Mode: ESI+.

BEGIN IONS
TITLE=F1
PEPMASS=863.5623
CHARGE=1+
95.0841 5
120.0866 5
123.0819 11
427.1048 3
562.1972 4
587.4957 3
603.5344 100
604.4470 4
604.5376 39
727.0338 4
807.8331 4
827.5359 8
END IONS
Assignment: Probably PI 36:2, C45H83O13P, as [M+H]+. This ion alone may not settle the call. Confidence 0.85. RT = 1142 s.
Peaks: 603.5344: C39H71O4+

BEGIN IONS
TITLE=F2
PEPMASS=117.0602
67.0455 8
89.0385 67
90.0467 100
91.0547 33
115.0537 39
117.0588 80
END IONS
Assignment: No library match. Formula: undetermined. RT = 1172 s

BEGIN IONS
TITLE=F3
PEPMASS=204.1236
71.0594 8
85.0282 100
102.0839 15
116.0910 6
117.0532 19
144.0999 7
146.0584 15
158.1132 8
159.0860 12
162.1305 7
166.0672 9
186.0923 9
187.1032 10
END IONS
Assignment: The ion is C9H18NO4+. This scan alone may not settle the call. Confidence 0.94. RT = 1124 s.
Peaks: 85.0282: C4H5O2+

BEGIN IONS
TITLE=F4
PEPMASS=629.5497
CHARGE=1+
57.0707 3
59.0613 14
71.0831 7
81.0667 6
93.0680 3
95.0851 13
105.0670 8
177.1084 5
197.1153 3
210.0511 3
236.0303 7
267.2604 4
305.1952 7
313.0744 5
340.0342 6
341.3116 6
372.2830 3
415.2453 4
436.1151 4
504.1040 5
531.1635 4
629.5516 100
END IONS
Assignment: Ion formula probably C41H73O4+. RT = 1130 s

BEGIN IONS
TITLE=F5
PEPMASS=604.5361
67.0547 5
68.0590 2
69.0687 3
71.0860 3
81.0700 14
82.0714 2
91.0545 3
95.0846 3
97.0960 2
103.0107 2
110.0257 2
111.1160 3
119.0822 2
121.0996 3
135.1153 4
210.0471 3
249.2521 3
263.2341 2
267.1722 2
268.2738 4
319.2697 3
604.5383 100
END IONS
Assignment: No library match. Formula: undetermined. By mass alone: 111.1160 C8H15+, 91.0545 C7H7+, 81.0700 C6H9+, 71.0860 C5H11+, 67.0547 C5H7+. Possible markers: 91.0545 (benzyl or tropylium). RT = 1137 s

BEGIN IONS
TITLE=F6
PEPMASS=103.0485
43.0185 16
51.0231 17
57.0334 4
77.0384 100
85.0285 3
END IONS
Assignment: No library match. Formula: undetermined. RT = 1155 s

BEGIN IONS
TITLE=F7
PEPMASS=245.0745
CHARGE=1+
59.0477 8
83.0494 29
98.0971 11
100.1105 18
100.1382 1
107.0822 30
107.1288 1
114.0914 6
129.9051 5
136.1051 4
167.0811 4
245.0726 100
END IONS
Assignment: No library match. Formula: undetermined. By mass alone: 167.0811 C8H11N2O2+. RT = 1154 s

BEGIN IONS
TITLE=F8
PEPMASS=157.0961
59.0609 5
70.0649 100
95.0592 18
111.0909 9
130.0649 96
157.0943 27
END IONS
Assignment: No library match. Formula: undetermined. By mass alone: 111.0909 C6H11N2+, 70.0649 C4H8N+. Possible markers: 70.0649 (proline immonium). RT = 1178 s

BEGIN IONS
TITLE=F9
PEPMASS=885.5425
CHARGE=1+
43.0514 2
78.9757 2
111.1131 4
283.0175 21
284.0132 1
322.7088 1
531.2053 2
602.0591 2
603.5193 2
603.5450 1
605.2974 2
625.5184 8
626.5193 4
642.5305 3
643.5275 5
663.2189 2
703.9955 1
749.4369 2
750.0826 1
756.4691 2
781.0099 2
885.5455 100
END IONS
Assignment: Ion formula probably C45H83NaO13P+. This scan alone may not settle the call. Confidence 0.60. RT = 1132 s.
Peaks: 885.5455: C45H83NaO13P+ precursor; 603.5193: C35H71O7+; 283.0175: C6H13NaO9P+

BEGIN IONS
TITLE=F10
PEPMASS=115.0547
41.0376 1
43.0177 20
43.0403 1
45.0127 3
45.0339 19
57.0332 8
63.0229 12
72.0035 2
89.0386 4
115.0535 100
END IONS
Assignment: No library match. Formula: undetermined. By mass alone: 89.0386 C7H5+, 63.0229 C5H3+. RT = 1176 s

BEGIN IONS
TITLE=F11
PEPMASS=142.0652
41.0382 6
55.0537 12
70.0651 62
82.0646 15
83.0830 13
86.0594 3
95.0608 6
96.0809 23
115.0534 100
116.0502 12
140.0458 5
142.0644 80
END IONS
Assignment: Ion formula probably C10H8N+. RT = 1169 s

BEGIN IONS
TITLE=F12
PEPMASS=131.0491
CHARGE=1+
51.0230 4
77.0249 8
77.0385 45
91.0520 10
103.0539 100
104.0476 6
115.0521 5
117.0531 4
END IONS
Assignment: Likely formula C9H6O ([M+H]+, ion C9H7O+). Confidence 0.89. RT = 1150 s.
Peaks: 103.0539: C8H7+ (CO lost); 77.0385: C6H5+ (C3H2O lost); 51.0230: C4H3+ (C5H4O lost)

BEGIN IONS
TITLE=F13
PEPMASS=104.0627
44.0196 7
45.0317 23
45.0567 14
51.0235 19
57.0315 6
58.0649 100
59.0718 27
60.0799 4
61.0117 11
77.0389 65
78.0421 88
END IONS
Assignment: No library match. Formula: undetermined. By mass alone: 77.0389 C6H5+, 51.0235 C4H3+. RT = 1146 s

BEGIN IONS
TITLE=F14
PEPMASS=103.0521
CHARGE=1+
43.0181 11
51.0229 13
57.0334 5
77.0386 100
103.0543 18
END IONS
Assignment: Ion formula probably C8H7+. Confidence 0.77. RT = 1163 s.
Peaks: 103.0543: C8H7+ precursor; 77.0386: C6H5+ (C2H2 lost); 51.0229: C4H3+ (C4H4 lost)

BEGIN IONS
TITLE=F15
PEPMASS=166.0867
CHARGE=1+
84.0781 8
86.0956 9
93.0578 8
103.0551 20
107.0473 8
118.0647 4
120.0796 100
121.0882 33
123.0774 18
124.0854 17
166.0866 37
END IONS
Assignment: The ion is C9H12NO2+. This scan alone may not settle the call. RT = 1174 s

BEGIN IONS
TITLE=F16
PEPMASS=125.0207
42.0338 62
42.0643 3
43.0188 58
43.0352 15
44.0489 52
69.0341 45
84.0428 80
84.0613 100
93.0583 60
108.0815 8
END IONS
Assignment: The ion is C4H6NaO3+. This ion alone may not settle the call. Some main peaks are unassigned, so the spectrum may be mixed. RT = 1126 s

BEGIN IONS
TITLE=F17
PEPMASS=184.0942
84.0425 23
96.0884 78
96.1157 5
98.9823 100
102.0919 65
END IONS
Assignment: The ion is C7H15NNaO3+. This ion alone may not settle the call. RT = 1162 s

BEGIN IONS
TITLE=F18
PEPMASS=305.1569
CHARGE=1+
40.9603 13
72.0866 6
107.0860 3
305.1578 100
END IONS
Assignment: The ion is C12H26NaO7+. This ion alone may not settle the call. RT = 1135 s

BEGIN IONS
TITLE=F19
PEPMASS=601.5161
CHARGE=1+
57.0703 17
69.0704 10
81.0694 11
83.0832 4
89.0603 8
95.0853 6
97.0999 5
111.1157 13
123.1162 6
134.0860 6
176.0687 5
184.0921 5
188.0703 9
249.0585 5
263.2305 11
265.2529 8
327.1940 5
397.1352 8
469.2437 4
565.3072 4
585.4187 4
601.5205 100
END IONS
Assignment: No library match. Formula: undetermined. By mass alone: 123.1162 C9H15+, 95.0853 C7H11+, 89.0603 C4H9O2+, 81.0694 C6H9+, 69.0704 C5H9+, 57.0703 C4H9+. Possible markers: 89.0603 (polyethylene glycol unit). RT = 1136 s

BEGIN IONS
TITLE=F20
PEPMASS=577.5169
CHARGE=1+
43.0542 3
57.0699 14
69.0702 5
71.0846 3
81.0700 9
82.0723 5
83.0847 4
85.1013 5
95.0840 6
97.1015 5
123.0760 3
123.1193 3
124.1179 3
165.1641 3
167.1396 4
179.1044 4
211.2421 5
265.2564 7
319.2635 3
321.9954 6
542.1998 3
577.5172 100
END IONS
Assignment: Ion formula probably C37H69O4+. Likely class: Glycerolipids. Confidence 0.88. RT = 1147 s.
Peaks: 577.5172: C37H69O4+ precursor; 319.2635: C21H35O2+; 211.2421: C15H31+; 165.1641: C12H21+; 97.1015: C7H13+; 85.1013: C6H13+; 83.0847: C6H11+; 81.0700: C6H9+; 71.0846: C5H11+; 69.0702: C5H9+; 57.0699: C4H9+; 43.0542: C3H7+

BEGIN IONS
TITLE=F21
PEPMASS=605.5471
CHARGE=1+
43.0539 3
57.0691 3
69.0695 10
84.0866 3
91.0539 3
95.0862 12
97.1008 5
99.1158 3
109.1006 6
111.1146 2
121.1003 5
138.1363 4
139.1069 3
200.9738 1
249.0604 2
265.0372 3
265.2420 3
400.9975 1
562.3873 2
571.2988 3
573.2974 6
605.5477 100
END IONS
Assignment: Ion formula probably C39H73O4+. RT = 1133 s.
Peaks: 605.5477: C39H73O4+ precursor; 121.1003: C9H13+; 109.1006: C8H13+; 99.1158: C7H15+; 97.1008: C7H13+; 95.0862: C7H11+; 91.0539: C7H7+; 69.0695: C5H9+; 57.0691: C4H9+; 43.0539: C3H7+

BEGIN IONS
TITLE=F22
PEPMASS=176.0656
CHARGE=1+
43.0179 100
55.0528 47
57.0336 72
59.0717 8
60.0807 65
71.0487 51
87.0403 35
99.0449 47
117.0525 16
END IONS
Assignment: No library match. Formula: undetermined. By mass alone: 43.0179 C2H3O+. RT = 1173 s

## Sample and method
Organism or sample type: Homo sapiens
Mass spectrometer: 6545 Q-TOF LC/MS
Study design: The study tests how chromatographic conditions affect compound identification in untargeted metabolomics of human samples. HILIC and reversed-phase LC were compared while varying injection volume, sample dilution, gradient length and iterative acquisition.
Sample metadata: dose: 10 uL injection
Title: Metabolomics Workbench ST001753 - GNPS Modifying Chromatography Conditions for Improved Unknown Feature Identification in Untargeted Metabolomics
